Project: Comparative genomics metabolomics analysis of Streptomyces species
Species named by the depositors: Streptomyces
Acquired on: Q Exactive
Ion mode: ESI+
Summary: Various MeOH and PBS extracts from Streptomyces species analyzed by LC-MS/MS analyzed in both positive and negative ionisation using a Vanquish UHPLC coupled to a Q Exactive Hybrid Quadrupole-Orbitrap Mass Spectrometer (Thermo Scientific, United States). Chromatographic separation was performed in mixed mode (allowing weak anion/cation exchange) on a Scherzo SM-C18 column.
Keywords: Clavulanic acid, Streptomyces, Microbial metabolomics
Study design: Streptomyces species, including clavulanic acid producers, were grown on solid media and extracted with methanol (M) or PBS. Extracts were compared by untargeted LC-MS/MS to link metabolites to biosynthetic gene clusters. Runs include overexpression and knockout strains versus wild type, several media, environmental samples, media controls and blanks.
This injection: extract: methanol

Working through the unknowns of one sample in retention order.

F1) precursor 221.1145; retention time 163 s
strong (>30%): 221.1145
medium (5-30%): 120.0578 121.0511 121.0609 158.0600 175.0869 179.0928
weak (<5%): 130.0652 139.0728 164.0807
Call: Fragments with one fitting formula: 121.0511 C5H5N4+.

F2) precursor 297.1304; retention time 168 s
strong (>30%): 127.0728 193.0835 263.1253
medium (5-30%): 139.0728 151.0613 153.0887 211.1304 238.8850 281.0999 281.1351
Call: Mass differences fit C3H2O3 to 211.1304.

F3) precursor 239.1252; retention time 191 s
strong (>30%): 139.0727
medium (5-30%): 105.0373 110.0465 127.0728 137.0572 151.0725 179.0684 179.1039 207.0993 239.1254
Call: Tentative formulas, best first: C11H20NaO4+ 0.10.
